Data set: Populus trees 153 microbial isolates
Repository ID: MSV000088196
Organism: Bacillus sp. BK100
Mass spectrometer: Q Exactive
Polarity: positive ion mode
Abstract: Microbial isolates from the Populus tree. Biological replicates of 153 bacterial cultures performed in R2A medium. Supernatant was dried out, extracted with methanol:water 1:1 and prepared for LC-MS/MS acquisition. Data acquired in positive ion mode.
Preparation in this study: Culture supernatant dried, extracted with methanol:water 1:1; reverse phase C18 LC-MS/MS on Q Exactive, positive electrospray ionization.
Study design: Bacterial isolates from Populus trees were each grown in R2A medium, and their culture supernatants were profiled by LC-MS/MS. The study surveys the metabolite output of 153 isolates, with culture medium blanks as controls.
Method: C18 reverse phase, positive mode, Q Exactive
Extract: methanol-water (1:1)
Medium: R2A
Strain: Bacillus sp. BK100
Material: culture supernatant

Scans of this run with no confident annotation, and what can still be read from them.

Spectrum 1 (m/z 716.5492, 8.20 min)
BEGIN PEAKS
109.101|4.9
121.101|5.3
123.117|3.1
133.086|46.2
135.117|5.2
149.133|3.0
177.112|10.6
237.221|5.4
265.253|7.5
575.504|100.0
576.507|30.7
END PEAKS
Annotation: By mass alone: 135.117 C10H15+, 133.086 C6H13O3+, 121.101 C9H13+. Possible markers: 133.086 (polyethylene glycol unit).

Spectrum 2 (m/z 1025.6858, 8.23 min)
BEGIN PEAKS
199.181|23.7 (C11H23N2O+)
201.123|16.7 (C9H17N2O3+)
227.176|62.5 (C12H23N2O2+)
229.119|24.5 (C10H17N2O4+)
245.186|21.9 (C12H25N2O3+)
324.217|49.8 (C18H30NO4+)
326.244|17.1 (C17H32N3O3+)
328.187|37.6 (C15H26N3O5+)
342.203|28.1 (C16H28N3O5+)
342.228|39.1 (C18H32NO5+)
360.214|20.2
395.266|30.8
423.261|19.3
437.302|50.8
441.271|100.0
455.313|69.8
459.282|16.9
550.386|32.2
554.354|26.8
568.397|50.4
685.450|94.4
686.454|18.3
END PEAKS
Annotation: Likely formula C51H89N7O13 ([M+NH4]+, ion C51H93N8O13+). Class: Peptidomimetics.
Possible structures for C51H89N7O13 [M+NH4]+ (probability): Surfactin A, CC(C)CCCCCCCC1CC(=O)NC(CCC(=O)O)C(=O)NC(CC(C)C)C(=O)NC(CC(C)C)C(=O)NC(C(C)C)C(=O)NC(CC(=O)O)C(=O)NC(CC(C)C)C(=O)NC(CC(C)C)C(=O)O1, p=0.16; CCC(C)CCCCCCC1CC(=O)NC(CCC(=O)O)C(=O)NC(CC(C)C)C(=O)NC(CC(C)C)C(=O)NC(C(C)C)C(=O)NC(CC(=O)O)C(=O)NC(CC(C)C)C(=O)NC(CC(C)C)C(=O)O1, p=0.05; something else, p=0.79

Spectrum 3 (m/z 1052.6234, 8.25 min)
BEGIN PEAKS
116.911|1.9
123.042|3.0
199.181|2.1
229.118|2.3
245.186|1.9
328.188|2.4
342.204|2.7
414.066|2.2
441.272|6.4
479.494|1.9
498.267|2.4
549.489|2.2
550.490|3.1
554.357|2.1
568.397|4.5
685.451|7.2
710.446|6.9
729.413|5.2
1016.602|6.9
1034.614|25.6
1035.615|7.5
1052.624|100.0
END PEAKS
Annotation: Losses from the precursor: H2O to 1034.614, 2 H2O to 1016.602.

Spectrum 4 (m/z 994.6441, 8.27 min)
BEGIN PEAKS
199.181|35.4 (C11H23N2O+)
201.124|21.9 (C9H17N2O3+)
227.176|79.0 (C12H23N2O2+)
229.119|30.1 (C10H17N2O4+)
231.171|28.2 (C11H23N2O3+)
324.217|45.5 (C18H30NO4+)
326.244|20.0 (C17H32N3O3+)
328.187|50.9 (C15H26N3O5+)
342.203|18.3
342.228|60.1 (C18H32NO5+)
346.198|16.1
395.266|30.2 (C20H35N4O4+)
423.260|20.7
437.302|41.7
441.271|100.0
441.297|15.6
455.312|74.3
550.385|18.1
554.347|17.1
568.396|37.6
667.466|17.0
671.435|67.4
END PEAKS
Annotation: [M+H]+ of C50H87N7O13; a weak lead is CC(C)CCCCCCCC1CC(=O)NC(CCC(=O)O)C(=O)NC(CC(C)C)C(=O)NC(CC(C)C)C(=O)NC(C(C)C)C(=O)NC(CC(=O)O)C(=O)NC(CC(C)C)C(=O)NC(C(C)C)C(=O)O1 or something close to it. Class: Peptidomimetics.
Possible structures for C50H87N7O13 [M+H]+ (probability): CC(C)CCCCCCCC1CC(=O)NC(CCC(=O)O)C(=O)NC(CC(C)C)C(=O)NC(CC(C)C)C(=O)NC(C(C)C)C(=O)NC(CC(=O)O)C(=O)NC(CC(C)C)C(=O)NC(C(C)C)C(=O)O1, p=0.12; CCC(C)CCCCCCC1CC(=O)NC(CCC(=O)O)C(=O)NC(CC(C)C)C(=O)NC(CC(C)C)C(=O)NC(C(C)C)C(=O)NC(CC(=O)O)C(=O)NC(CC(C)C)C(=O)NC(C(C)C)C(=O)O1, p=0.03; something else, p=0.85

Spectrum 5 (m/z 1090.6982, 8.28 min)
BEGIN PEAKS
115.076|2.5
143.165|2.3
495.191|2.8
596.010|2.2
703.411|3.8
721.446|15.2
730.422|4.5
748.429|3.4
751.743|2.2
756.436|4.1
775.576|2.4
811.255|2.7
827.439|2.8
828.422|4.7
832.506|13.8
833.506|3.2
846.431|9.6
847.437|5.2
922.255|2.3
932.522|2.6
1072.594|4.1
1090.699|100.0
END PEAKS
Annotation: Tentative composition C55H100N3O18+. Another ion of the same compound would help confirm this.

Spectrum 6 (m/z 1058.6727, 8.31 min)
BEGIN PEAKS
123.042|0.9
391.270|0.9
463.251|2.7
594.347|2.0
707.432|22.8
708.434|3.4
716.497|0.9
742.510|1.6
814.495|14.5
815.497|3.6
832.506|0.8
945.589|5.8
946.591|1.4
1040.663|1.2 (C53H91N7NaO12+)
1058.673|100.0 (C53H93N7NaO13+ precursor)
END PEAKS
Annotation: [M+Na]+ of C53H93N7O13; a weak lead is CCCCCCCCCCCCCC1CC(=O)NC(CCC(=O)O)C(=O)NC(C(C)C)C(=O)NC(CC(C)C)C(=O)NC(C(C)C)C(=O)NC(CC(=O)O)C(=O)NC(CC(C)C)C(=O)NC(CC(C)C)C(=O)O1 or something close to it. Class: Peptidomimetics.

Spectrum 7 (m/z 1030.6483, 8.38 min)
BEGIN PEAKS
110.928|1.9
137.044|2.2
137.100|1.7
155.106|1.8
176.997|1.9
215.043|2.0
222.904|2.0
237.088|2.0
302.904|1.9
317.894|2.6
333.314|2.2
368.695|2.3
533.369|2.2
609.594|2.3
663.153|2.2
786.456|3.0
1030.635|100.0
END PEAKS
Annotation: Tentative composition C51H94N2NaO17+. What was isolated is the M+1 isotope of that ion.

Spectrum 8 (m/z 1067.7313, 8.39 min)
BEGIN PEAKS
199.181|23.9 (C11H23N2O+)
201.123|17.0 (C9H17N2O3+)
227.176|60.1 (C12H23N2O2+)
229.118|24.4 (C10H17N2O4+)
245.186|20.8 (C12H25N2O3+)
326.244|18.0 (C17H32N3O3+)
328.187|36.9 (C15H26N3O5+)
338.233|47.1 (C19H32NO4+)
342.203|24.8 (C16H28N3O5+)
356.244|40.0 (C19H34NO5+)
395.266|28.4
423.260|18.5
441.271|94.5
451.317|47.5 (C25H43N2O5+)
455.287|21.3
469.328|73.5
554.356|29.6
564.402|26.7
582.412|50.7
667.439|16.3
685.450|100.0
686.453|18.4
END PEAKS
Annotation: [M+NH4]+ of C54H95N7O13; a weak lead is CCC(C)CCCCCCCCCC1CC(=O)NC(CC(=O)O)C(=O)NC(CC(C)C)C(=O)NC(CC(C)C)C(=O)NC(C(C)C)C(=O)NC(CCC(=O)O)C(=O)NC(CC(C)C)C(=O)NC(CC(C)C)C(=O)O1 or something close to it. Class: Peptidomimetics.

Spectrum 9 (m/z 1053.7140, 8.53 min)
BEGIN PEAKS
199.181|18.6 (C11H23N2O+)
201.123|18.0 (C9H17N2O3+)
227.176|54.1 (C12H23N2O2+)
229.118|19.5 (C10H17N2O4+)
245.186|22.4 (C12H25N2O3+)
328.187|34.2 (C15H26N3O5+)
342.203|29.1
352.249|39.8 (C20H34NO4+)
360.213|15.1 (C16H30N3O6+)
370.259|34.7 (C20H36NO5+)
395.266|33.2
441.271|89.8
455.286|18.9
465.333|47.7
483.343|66.5
554.354|28.6
578.416|29.4
596.427|50.3
667.439|15.0
685.450|100.0
695.497|17.9
1036.688|14.8 (C53H94N7O13+)
END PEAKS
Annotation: Likely Surfactin C, CC(C)CCCCCCCCCC1CC(O)=NC(CCC(=O)O)C(O)=NC(CC(C)C)C(O)=NC(CC(C)C)C(O)=NC(C(C)C)C(O)=NC(CC(=O)O)C(O)=NC(CC(C)C)C(O)=NC(CC(C)C)C(=O)O1 or a close isomer (C53H93N7O13, [M+NH4]+).

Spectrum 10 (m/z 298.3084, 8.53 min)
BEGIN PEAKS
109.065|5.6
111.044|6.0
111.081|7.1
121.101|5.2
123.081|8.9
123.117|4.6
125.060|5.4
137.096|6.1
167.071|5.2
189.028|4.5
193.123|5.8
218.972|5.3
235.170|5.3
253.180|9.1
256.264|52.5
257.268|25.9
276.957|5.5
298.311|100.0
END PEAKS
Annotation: Not annotated.

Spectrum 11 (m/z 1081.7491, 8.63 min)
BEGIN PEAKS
199.181|19.2 (C11H23N2O+)
201.124|16.3 (C9H17N2O3+)
227.176|50.5 (C12H23N2O2+)
229.119|16.9 (C10H17N2O4+)
245.186|19.2 (C12H25N2O3+)
328.187|33.6 (C15H26N3O5+)
342.203|23.5 (C16H28N3O5+)
352.249|39.6 (C20H34NO4+)
360.214|16.1
370.259|37.8
395.266|31.4
423.260|19.1
441.271|100.0
465.333|38.5
483.343|63.2
554.355|28.4
578.417|25.1
596.428|52.8
667.439|16.7
685.450|92.6
686.454|16.5
695.496|16.5
END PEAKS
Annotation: Tentative composition C55H101N8O13+.
